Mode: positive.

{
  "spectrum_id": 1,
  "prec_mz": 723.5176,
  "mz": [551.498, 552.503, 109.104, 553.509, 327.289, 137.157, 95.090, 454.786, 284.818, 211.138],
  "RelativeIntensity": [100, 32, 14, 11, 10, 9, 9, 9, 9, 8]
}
Likely formula C38H75O10P ([M+H]+, ion C38H76O10P+). Likely class: Glycerophospholipids. (p = 0.80). It comes off at 7.0 min.
Annotated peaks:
- 327.289: C20H39O3+

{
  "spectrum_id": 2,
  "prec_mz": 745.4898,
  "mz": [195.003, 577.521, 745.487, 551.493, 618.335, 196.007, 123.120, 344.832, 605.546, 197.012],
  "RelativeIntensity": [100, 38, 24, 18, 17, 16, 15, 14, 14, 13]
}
Best ion formula, uncertain: C38H75NaO10P+. Another ion of the same compound would help confirm this. (p = 0.63). It comes off at 7.0 min.
Annotated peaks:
- 195.003: C3H9NaO6P+

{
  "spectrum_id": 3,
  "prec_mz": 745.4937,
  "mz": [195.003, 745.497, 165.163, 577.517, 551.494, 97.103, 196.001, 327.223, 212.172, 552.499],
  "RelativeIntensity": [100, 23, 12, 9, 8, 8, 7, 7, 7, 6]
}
Best ion formula, uncertain: C38H75NaO10P+. It comes off at 7.6 min.
Annotated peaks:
- 195.003: C3H9NaO6P+
- 745.497: C38H75NaO10P+ precursor

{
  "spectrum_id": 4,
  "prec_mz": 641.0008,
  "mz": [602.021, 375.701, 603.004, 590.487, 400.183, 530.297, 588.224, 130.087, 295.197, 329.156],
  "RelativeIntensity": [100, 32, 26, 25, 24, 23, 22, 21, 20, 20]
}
Unassigned. It comes off at 3.5 min.

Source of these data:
Source given for the study: environmental samples
Instrument: maXis
Preparation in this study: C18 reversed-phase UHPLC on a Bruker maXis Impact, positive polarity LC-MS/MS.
Setting: cave
Material: bacterial isolate
Dataset: Cave Bacteria Metabolic Profiling
Accession: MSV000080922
